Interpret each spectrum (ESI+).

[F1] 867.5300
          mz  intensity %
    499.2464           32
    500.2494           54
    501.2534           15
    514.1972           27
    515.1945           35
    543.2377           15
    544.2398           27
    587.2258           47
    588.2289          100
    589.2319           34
Unassigned. Eluted at 648 s.

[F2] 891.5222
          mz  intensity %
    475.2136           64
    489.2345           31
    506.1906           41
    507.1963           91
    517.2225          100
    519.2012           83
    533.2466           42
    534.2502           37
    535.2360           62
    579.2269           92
Unknown. Eluted at 650 s.

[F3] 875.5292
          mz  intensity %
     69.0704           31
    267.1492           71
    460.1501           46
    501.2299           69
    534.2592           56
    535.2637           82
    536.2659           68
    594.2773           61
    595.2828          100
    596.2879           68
Low-mass fragments fit 69.0704 C5H9+. Eluted at 650 s.

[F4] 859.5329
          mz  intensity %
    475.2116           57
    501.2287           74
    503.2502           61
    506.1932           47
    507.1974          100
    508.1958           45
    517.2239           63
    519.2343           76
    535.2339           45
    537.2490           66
No annotation. Eluted at 653 s.

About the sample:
Organism: Euphorbiaceae
Mass spectrometer: Q-Exactive Plus
Preparation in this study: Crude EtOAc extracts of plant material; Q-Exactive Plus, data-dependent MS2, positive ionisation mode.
Method: Q-Exactive Plus, ddMS2, positive mode
Material: plant crude extract
Setting: New Caledonia
Extract: ethyl acetate
Data set: New Caledonian Euphorbiaceae part1
